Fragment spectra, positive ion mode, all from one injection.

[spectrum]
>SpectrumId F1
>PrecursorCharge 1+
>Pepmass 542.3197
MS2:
[70.0660, 48] (C4H8N+)
[72.0817, 19] (C4H10N+)
[84.0816, 5] (C5H10N+)
[86.0972, 9] (C5H12N+)
[104.0536, 2]
[110.0719, 3]
[114.0667, 2]
[116.0712, 4]
[120.0813, 3]
[129.1028, 4]
[169.1342, 4]
[201.1241, 38] (C9H17N2O3+)
[215.1396, 100] (C10H19N2O3+)
[229.1190, 20] (C10H17N2O4+)
Call: Tentatively CC(C)CC(N)C(=O)NC(CC(=O)O)C(=O)NC(C(=O)N1CCCC1C(=O)NC(C(=O)O)C(C)C)C(C)C or a related isomer (C25H43N5O8, [M+H]+). Estimated probability 0.52. tR 10.4 min.
Chance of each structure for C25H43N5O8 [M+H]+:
  11% CC(C)CC(N)C(=O)NC(CC(=O)O)C(=O)NC(C(=O)N1CCCC1C(=O)NC(C(=O)O)C(C)C)C(C)C
  5% CC(C)CC(NC(=O)C(N)CC(=O)O)C(=O)NC(C(=O)N1CCCC1C(=O)NC(C(=O)O)C(C)C)C(C)C (in silico)
  3% CCC(C)C(NC(=O)C(N)CC(=O)O)C(=O)NC(C(=O)N1CCCC1C(=O)NC(C(=O)O)C(C)C)C(C)C (in silico)
  81% something else

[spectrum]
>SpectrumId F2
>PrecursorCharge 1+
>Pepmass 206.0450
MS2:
[87.0448, 4]
[109.1018, 2]
[125.0965, 2]
[132.0450, 3] (C8H6NO+ (C2H2O3 lost))
[133.1017, 2]
[146.0603, 2]
[147.0446, 2]
[151.1122, 2]
[174.0193, 2]
[178.0504, 75] (C9H8NO3+ (CO lost))
[188.0349, 10] (C10H6NO3+ (H2O lost))
[188.0703, 3]
[206.0454, 100] (C10H8NO4+ (precursor))
Call: [M+H]+ of C10H7NO4; best candidate, uncertain: xanthurenic acid, O=C(O)c1cc(O)c2cccc(O)c2n1. Class: Quinolines and derivatives. Estimated probability 0.69. tR 10.7 min.
Chance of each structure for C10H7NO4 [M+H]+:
  69% xanthurenic acid, O=C(O)c1cc(O)c2cccc(O)c2n1
  31% something else

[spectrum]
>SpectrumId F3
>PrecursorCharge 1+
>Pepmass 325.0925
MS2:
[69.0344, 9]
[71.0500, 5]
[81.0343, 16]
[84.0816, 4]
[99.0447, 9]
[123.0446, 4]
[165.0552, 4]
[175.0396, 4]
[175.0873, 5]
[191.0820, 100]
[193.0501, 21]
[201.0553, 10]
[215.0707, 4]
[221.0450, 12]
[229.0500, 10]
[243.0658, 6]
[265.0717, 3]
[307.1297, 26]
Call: Best ion formula, uncertain: C15H17O8+. Another ion of the same compound would help confirm this. Some main peaks are unassigned, so the spectrum may be mixed. tR 10.4 min.

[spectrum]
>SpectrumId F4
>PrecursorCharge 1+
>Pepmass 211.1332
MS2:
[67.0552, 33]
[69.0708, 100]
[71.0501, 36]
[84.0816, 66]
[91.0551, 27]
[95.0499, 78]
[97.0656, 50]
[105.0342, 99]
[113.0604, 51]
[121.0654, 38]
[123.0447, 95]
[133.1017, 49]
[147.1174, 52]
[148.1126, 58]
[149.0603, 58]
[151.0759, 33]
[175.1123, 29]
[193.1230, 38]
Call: Neutral losses: H2O to 193.1230, 2 H2O to 175.1123, CH2O2 + H2O to 147.1174. Fragments with one fitting formula: 148.1126 C10H14N+, 147.1174 C11H15+, 133.1017 C10H13+, 113.0604 C6H9O2+, 97.0656 C6H9O+, 95.0499 C6H7O+, 91.0551 C7H7+, 71.0501 C4H7O+, 69.0708 C5H9+, 67.0552 C5H7+. Commonly read as 91.0551 (benzyl or tropylium), though other structures fit. Formula: undetermined. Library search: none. tR 10.3 min.

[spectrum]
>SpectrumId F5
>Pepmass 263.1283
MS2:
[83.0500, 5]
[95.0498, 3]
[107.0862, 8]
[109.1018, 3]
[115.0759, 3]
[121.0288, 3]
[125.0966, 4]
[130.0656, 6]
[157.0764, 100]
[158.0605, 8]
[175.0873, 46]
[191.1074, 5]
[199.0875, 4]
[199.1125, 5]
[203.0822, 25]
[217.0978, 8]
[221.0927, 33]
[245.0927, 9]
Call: Best ion formula, uncertain: C15H19O4+. Another ion of the same compound would help confirm this. Some main peaks are unassigned, so the spectrum may be mixed. tR 10.5 min.

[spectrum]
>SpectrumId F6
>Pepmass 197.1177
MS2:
[83.0499, 36] (C5H7O+ (C6H10O2 lost))
[95.0498, 16] (C6H7O+ (C5H10O2 lost))
[95.0862, 14] (C7H11+ (C4H6O3 lost))
[97.0655, 16] (C6H9O+ (C5H8O2 lost))
[109.0655, 20] (C7H9O+ (C4H8O2 lost))
[109.1018, 26] (C8H13+ (C3H4O3 lost))
[113.0603, 100] (C6H9O2+ (C5H8O lost))
[129.1392, 20]
[133.1016, 80] (C10H13+ (CH2O2 + H2O lost))
[137.0965, 88] (C9H13O+ (C2H4O2 lost))
[141.0551, 22] (C7H9O3+ (C4H8 lost))
[151.0396, 15]
[151.1120, 14] (C10H15O+ (CH2O2 lost))
[161.0967, 14] (C11H13O+ (2 H2O lost))
[179.0710, 37]
[179.1071, 51] (C11H15O2+ (H2O lost))
[191.0709, 29]
[197.1178, 94] (C11H17O3+ (precursor))
Call: C11H17O3+; most likely C11H16O3 as [M+H]+. No structure assigned. Estimated probability 0.74. tR 10.7 min.

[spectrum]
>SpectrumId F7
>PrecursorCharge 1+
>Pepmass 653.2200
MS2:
[97.0291, 11] (C5H5O2+)
[164.0936, 100]
[278.1258, 12]
[296.1363, 21]
[358.0923, 13]
[376.1028, 4]
[490.1357, 3]
Call: Tentatively CN(C)c1ncnc2c1ncn2C1OC(COP(=O)(O)OCC2OC(n3cnc4c(N(C)C)ncnc43)C(O)C2O)C(O)C1O or a related isomer (C24H33N10O10P, [M+H]+). Class: Purine nucleotides. Estimated probability 0.51. tR 10.4 min.
Chance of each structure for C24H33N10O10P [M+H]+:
  35% CN(C)c1ncnc2c1ncn2C1OC(COP(=O)(O)OCC2OC(n3cnc4c(N(C)C)ncnc43)C(O)C2O)C(O)C1O
  5% CN(C)c1ncnc2c1ncn2C1OC(COP(=O)(O)OC2C(CO)OC(n3cnc4c(N(C)C)ncnc43)C2O)C(O)C1O (in silico)
  5% CN(C)c1ncnc2c1ncn2C1OC(COP(=O)(O)OC2C(O)C(CO)OC2n2cnc3c(N(C)C)ncnc32)C(O)C1O (in silico)
  55% something else

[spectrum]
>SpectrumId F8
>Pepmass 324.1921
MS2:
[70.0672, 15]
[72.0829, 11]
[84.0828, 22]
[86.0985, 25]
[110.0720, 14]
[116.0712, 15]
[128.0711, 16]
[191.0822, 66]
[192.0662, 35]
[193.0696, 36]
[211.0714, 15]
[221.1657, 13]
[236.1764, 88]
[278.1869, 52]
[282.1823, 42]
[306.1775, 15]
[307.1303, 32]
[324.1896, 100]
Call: Neutral losses: C2H2O to 282.1823, CH2O2 to 278.1869. Tentative formulas, best first: C16H26N3O4+ (score 0.68, explains 60%). Top candidate: [M+H]+ of C16H25N3O4. If C16H26N3O4+: assigned ions: 282.1823 C14H24N3O3+, 278.1869 C15H24N3O2+, 236.1764 C13H22N3O+, 221.1657 C13H21N2O+, 192.0662 C10H10NO3+, 191.0822 C10H11N2O2+, 128.0711 C6H10NO2+, 116.0712 C5H10NO2+, 110.0720 C5H8N3+. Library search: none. tR 10.5 min.

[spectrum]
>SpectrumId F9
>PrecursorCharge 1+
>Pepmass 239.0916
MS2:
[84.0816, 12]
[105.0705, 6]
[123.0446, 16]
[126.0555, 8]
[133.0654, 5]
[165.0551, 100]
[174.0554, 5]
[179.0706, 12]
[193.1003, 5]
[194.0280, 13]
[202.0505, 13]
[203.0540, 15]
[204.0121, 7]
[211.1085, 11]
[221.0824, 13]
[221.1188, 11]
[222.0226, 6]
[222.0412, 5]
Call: Neutral losses: H2O to 221.0824, C2H4O2 to 179.0706. Fragments with one fitting formula: 105.0705 C8H9+, 84.0816 C5H10N+. Formula: undetermined. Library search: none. tR 10.4 min.

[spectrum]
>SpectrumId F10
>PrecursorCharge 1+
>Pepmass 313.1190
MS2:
[84.0815, 3]
[120.0812, 8] (C8H10N+ (C9H7NO4 lost))
[126.0553, 100] (C6H8NO2+ (C11H9NO2 lost))
[130.0654, 5] (C9H8N+ (C8H9NO4 lost))
[136.0397, 4] (C7H6NO2+ (C10H11NO2 lost))
[138.0553, 5] (C7H8NO2+ (C10H9NO2 lost))
[144.0812, 3]
[146.0604, 15] (C9H8NO+ (C8H9NO3 lost))
[166.0502, 2]
[170.0604, 5] (C11H8NO+ (C6H9NO3 lost))
[182.0454, 4]
[184.0609, 35] (C8H10NO4+ (C9H7N lost))
[188.0710, 44] (C11H10NO2+ (C6H7NO2 lost))
[196.0610, 2]
[267.1136, 4]
[313.1190, 44] (C17H17N2O4+ (precursor))
Call: Tentatively Calipyridone C, Cc1cc(O)cc(=O)n1C(Cc1c[nH]c2ccccc12)C(=O)O or a related isomer (C17H16N2O4, [M+H]+). Estimated probability 0.52. tR 10.5 min.
Chance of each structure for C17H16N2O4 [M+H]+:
  32% Calipyridone C, Cc1cc(O)cc(=O)n1C(Cc1c[nH]c2ccccc12)C(=O)O
  3% 2-(2,6-dihydroxyanilino)-3-(1H-indol-3-yl)propanoic acid, O=C(O)C(Cc1c[nH]c2ccccc12)Nc1c(O)cccc1O
  65% something else

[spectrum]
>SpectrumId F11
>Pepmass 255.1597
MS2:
[69.0708, 37] (C5H9+ (C9H14O4 lost))
[81.0707, 22] (C6H9+ (C8H14O4 lost))
[99.0448, 24] (C5H7O2+ (C9H16O2 lost))
[107.0862, 16] (C8H11+ (C6H12O4 lost))
[121.1018, 15] (C9H13+ (C5H10O4 lost))
[135.0811, 18] (C9H11O+ (C5H12O3 lost))
[139.1122, 18] (C9H15O+ (C5H8O3 lost))
[145.1017, 17] (C11H13+ (C3H10O4 lost))
[159.1173, 26] (C12H15+ (C2H8O4 lost))
[173.1331, 16] (C13H17+ (CH6O4 lost))
[175.1122, 31] (C12H15O+ (C2H8O3 lost))
[181.0984, 29]
[183.1175, 18] (C14H15+ (H8O4 lost))
[193.1229, 16] (C12H17O2+ (C2H6O2 lost))
[201.1281, 27] (C14H17O+ (3 H2O lost))
[209.0928, 100]
[219.1386, 67] (C14H19O2+ (2 H2O lost))
[237.1491, 41] (C14H21O3+ (H2O lost))
Call: Composition C14H23O4+; not identified further. Estimated probability 1.00. tR 10.5 min.

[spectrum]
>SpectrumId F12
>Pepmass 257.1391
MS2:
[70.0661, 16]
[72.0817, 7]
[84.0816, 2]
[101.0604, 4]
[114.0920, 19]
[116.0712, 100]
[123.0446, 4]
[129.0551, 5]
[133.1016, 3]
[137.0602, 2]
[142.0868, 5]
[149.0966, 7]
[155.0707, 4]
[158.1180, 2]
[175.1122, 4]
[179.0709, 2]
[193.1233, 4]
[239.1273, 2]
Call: Fragments with one fitting formula: 114.0920 C6H12NO+, 72.0817 C4H10N+, 70.0661 C4H8N+. Commonly read as 70.0661 (proline immonium), though other structures fit. Formula: undetermined. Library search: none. tR 10.6 min.

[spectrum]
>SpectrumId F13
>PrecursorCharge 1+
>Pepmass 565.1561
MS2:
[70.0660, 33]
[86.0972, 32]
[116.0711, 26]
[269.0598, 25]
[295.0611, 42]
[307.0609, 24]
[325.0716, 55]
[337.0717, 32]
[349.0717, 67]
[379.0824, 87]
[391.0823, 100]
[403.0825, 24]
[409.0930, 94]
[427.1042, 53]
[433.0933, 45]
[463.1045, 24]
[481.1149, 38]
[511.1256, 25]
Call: Neutral losses: 3 H2O to 511.1256. Fragments with one fitting formula: 116.0711 C5H10NO2+, 86.0972 C5H12N+, 70.0660 C4H8N+. Commonly read as 86.0972 (leucine or isoleucine immonium), 70.0660 (proline immonium), though other structures fit. Formula: undetermined. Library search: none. tR 10.5 min.

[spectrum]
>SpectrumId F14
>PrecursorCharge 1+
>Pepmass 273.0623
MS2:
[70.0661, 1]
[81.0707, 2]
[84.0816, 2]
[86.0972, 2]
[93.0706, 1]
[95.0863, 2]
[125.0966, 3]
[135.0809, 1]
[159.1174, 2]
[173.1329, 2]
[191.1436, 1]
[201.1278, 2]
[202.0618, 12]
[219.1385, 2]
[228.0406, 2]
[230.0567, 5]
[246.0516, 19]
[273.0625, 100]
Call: Neutral losses: HCN to 246.0516, HNCO to 230.0567. Fragments with one fitting formula: 95.0863 C7H11+, 93.0706 C7H9+, 81.0707 C6H9+, 70.0661 C4H8N+. Tentative formulas, best first: C12H9N4O4+ (score 0.16, explains 50%). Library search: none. tR 10.6 min.

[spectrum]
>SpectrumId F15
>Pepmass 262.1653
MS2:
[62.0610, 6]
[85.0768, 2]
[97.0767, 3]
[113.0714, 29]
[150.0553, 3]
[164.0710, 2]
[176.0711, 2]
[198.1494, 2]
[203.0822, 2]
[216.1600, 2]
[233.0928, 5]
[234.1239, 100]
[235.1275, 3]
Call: Composition C12H24NO5+; not identified further. This scan alone may not settle the call. Some main peaks are unassigned, so the spectrum may be mixed. tR 10.4 min.

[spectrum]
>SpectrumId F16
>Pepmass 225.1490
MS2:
[99.0448, 22] (C5H7O2+ (C8H14O lost))
[119.0861, 24] (C9H11+ (C4H10O3 lost))
[123.0811, 13] (C8H11O+ (C5H10O2 lost))
[125.0604, 19] (C7H9O2+ (C6H12O lost))
[133.1017, 16] (C10H13+ (C3H8O3 lost))
[147.0809, 35] (C10H11O+ (C3H10O2 lost))
[149.0966, 13] (C10H13O+ (C3H8O2 lost))
[151.0759, 14] (C9H11O2+ (C4H10O lost))
[161.0966, 92] (C11H13O+ (C2H8O2 lost))
[163.1123, 34] (C11H15O+ (C2H6O2 lost))
[165.0552, 45]
[165.0915, 12] (C10H13O2+ (C3H8O lost))
[167.1071, 13] (C10H15O2+ (C3H6O lost))
[179.1069, 30] (C11H15O2+ (C2H6O lost))
[181.1230, 19] (C11H17O2+ (C2H4O lost))
[189.0917, 100]
[207.1015, 39]
[225.1467, 18]
Call: Composition C13H21O3+; not identified further. Estimated probability 0.99. tR 10.7 min.

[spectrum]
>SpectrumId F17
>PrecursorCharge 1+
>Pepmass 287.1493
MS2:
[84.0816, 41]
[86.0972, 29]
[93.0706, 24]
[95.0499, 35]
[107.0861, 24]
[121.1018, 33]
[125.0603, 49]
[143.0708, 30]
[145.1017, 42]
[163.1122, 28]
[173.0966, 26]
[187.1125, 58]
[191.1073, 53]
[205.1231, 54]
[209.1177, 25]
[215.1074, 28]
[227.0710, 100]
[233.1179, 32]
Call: Neutral losses: 3 H2O to 233.1179, C6H12O6 to 107.0861. Fragments with one fitting formula: 121.1018 C9H13+, 107.0861 C8H11+, 95.0499 C6H7O+, 93.0706 C7H9+, 86.0972 C5H12N+, 84.0816 C5H10N+. Commonly read as 86.0972 (leucine or isoleucine immonium), 84.0816 (lysine or pipecolate immonium), though other structures fit. Formula: undetermined. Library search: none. tR 10.4 min.

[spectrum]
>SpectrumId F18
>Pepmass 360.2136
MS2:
[70.0660, 2]
[72.0816, 11] (C4H10N+)
[86.0971, 29] (C5H12N+)
[120.0812, 32] (C8H10N+)
[132.1024, 4]
[149.0602, 5] (C9H9O2+)
[153.0550, 3]
[165.0550, 54] (C9H9O3+ (C7H21N3O3 lost))
[166.0866, 57] (C9H12NO2+ (C7H18N2O4 lost))
[183.1135, 3]
[195.0657, 100] (C10H11O4+ (C6H19N3O2 lost))
[196.0694, 3]
[201.1238, 50] (C9H17N2O3+ (C7H13NO3 lost))
[229.1188, 5] (C10H17N2O4+ (C6H13NO2 lost))
[231.1709, 3]
Call: C16H30N3O6+; most likely C16H29N3O6 as [M+H]+. No structure assigned. This scan alone may not settle the call. Estimated probability 0.85. tR 10.4 min.

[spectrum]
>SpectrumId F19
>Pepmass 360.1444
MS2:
[70.0660, 3]
[72.0816, 27] (C4H10N+)
[84.0816, 2]
[86.0972, 75] (C5H12N+)
[116.0712, 4]
[120.0813, 29] (C8H10N+)
[132.1024, 7] (C6H14NO2+)
[141.1026, 3]
[149.0601, 4] (C9H9O2+)
[156.1024, 2]
[165.0550, 63] (C9H9O3+ (C10H13NO3 lost))
[166.0866, 54] (C9H12NO2+ (C10H10O4 lost))
[183.1135, 7]
[195.0658, 90] (C10H11O4+ (C9H11NO2 lost))
[201.1239, 100]
[229.1189, 10]
[231.1709, 9]
[243.1346, 4]
Call: C19H22NO6+; most likely C19H21NO6 as [M+H]+. No structure assigned. Estimated probability 0.84. tR 10.4 min.

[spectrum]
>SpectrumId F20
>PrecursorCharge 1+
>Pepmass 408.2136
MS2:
[70.0661, 29] (C4H8N+)
[72.0817, 13] (C4H10N+)
[84.0452, 16] (C4H6NO+)
[84.0816, 25] (C5H10N+)
[86.0972, 98] (C5H12N+)
[102.0557, 17] (C4H8NO2+)
[110.0720, 10] (C5H8N3+)
[116.0712, 19] (C5H10NO2+)
[120.0814, 98] (C8H10N+)
[129.0663, 11] (C5H9N2O2+)
[129.1028, 16] (C6H13N2O+)
[136.0763, 22] (C8H10NO+)
[141.0663, 10] (C6H9N2O2+)
[166.0868, 78] (C9H12NO2+)
[170.1177, 6] (C9H16NO2+)
[197.1292, 65] (C10H17N2O2+)
[215.1398, 100] (C10H19N2O3+ (C10H11NO3 lost))
[225.1239, 6] (C11H17N2O3+ (C9H13NO3 lost))
Call: Tentatively Glu-Ile-Phe, CCC(C)C(NC(=O)C(N)CCC(=O)O)C(=O)NC(Cc1ccccc1)C(=O)O or a related isomer (C20H29N3O6, [M+H]+). Class: Polypeptides. Estimated probability 0.53. tR 10.3 min.
Chance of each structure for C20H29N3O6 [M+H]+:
  30% Glu-Leu-Phe, CC(C)CC(NC(=O)C(N)CCC(=O)O)C(=O)NC(Cc1ccccc1)C(=O)O
  28% Glu-Ile-Phe, CCC(C)C(NC(=O)C(N)CCC(=O)O)C(=O)NC(Cc1ccccc1)C(=O)O
  42% something else

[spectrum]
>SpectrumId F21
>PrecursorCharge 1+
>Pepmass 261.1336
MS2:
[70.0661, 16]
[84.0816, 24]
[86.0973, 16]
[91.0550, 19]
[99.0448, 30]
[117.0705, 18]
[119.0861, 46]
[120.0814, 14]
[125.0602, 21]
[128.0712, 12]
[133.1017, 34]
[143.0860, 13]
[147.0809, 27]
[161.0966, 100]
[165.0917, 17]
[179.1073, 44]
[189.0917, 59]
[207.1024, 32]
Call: Neutral losses: 3 H2O to 207.1024. Fragments with one fitting formula: 120.0814 C8H10N+, 99.0448 C5H7O2+, 86.0973 C5H12N+, 84.0816 C5H10N+, 70.0661 C4H8N+. Commonly read as 86.0973 (leucine or isoleucine immonium), 84.0816 (lysine or pipecolate immonium), 70.0661 (proline immonium), though other structures fit. Formula: undetermined. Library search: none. tR 10.3 min.

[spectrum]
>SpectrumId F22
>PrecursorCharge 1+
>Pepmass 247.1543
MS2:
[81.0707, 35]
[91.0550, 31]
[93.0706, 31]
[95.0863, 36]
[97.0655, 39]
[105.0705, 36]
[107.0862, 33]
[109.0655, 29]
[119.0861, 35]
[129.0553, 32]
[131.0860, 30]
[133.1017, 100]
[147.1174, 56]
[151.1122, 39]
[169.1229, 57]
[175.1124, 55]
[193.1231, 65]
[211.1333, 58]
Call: Neutral losses: 2 H2O to 211.1333, 3 H2O to 193.1231. Fragments with one fitting formula: 97.0655 C6H9O+, 95.0863 C7H11+, 81.0707 C6H9+. Formula: undetermined. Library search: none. tR 10.7 min.

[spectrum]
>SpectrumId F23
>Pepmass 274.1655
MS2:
[71.0501, 12] (C4H7O+)
[76.0402, 28] (C2H6NO2+ (C11H18O3 lost))
[84.0816, 15] (C5H10N+ (C8H14O5 lost))
[93.0706, 19] (C7H9+ (C6H15NO5 lost))
[95.0863, 12] (C7H11+ (C6H13NO5 lost))
[111.0811, 14] (C7H11O+ (C6H13NO4 lost))
[121.1017, 43] (C9H13+ (C4H11NO5 lost))
[135.1173, 35] (C10H15+ (C3H9NO5 lost))
[145.1016, 15] (C11H13+ (C2H11NO5 lost))
[153.1279, 43] (C10H17O+ (C3H7NO4 lost))
[163.1122, 36] (C11H15O+ (C2H9NO4 lost))
[181.0873, 13] (C10H13O3+ (C3H11NO2 lost))
[181.1229, 51] (C11H17O2+ (C2H7NO3 lost))
[210.1496, 30] (C12H20NO2+ (CH2O2 + H2O lost))
[228.1025, 100]
[238.1442, 13] (C13H20NO3+ (2 H2O lost))
[256.1551, 25] (C13H22NO4+ (H2O lost))
[257.0565, 59]
Call: C13H24NO5+; most likely C13H23NO5 as [M+H]+. No structure assigned. Class: Carboxylic acids and derivatives. Estimated probability 0.88. tR 10.5 min.

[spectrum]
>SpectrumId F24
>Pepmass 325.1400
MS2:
[69.0343, 6] (C4H5O+)
[71.0500, 4]
[81.0342, 16] (C5H5O+)
[99.0446, 9] (C5H7O2+)
[117.0551, 3]
[175.0871, 5] (C10H11N2O+ (C5H10O5 lost))
[191.0818, 100] (C10H11N2O2+ from *n1c(=O)c(=O)[nH]c2cc(C)c(C)cc21)
[193.0499, 4] (C10H9O4+ (C5H12N2O2 lost))
[201.0552, 2]
[221.0448, 4]
[229.0499, 3]
[289.1189, 3]
[307.1292, 40] (C15H19N2O5+ (H2O lost))
[325.1403, 13] (C15H21N2O6+ (precursor))
Call: [M+H]+ of C15H20N2O6, probably Quinoxalinedione + 2Methyl +, Cc1cc2[nH]c(=O)c(=O)n(CC(O)C(O)C(O)CO)c2cc1C. Estimated probability 0.84. tR 10.4 min.
Chance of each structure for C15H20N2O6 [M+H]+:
  84% Quinoxalinedione + 2Methyl +, Cc1cc2[nH]c(=O)c(=O)n(CC(O)C(O)C(O)CO)c2cc1C
  16% something else

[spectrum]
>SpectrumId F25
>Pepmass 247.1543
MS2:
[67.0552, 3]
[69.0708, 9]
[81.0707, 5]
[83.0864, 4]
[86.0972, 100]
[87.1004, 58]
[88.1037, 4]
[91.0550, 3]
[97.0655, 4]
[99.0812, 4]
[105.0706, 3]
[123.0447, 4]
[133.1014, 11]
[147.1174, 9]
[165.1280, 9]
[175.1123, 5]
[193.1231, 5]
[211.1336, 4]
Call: Fragments with one fitting formula: 86.0972 C5H12N+, 69.0708 C5H9+. Commonly read as 86.0972 (leucine or isoleucine immonium), though other structures fit. Formula: undetermined. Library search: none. tR 10.3 min.

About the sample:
Sample origin: Mus musculus
Instrument: Q-Exactive
Study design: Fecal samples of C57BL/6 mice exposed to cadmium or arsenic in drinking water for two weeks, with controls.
Sample: time: 2 weeks exposure; strain: C57BL/6; material: feces; medium: drinking water; method: nanoLC Q-Exactive positive DDA
Title: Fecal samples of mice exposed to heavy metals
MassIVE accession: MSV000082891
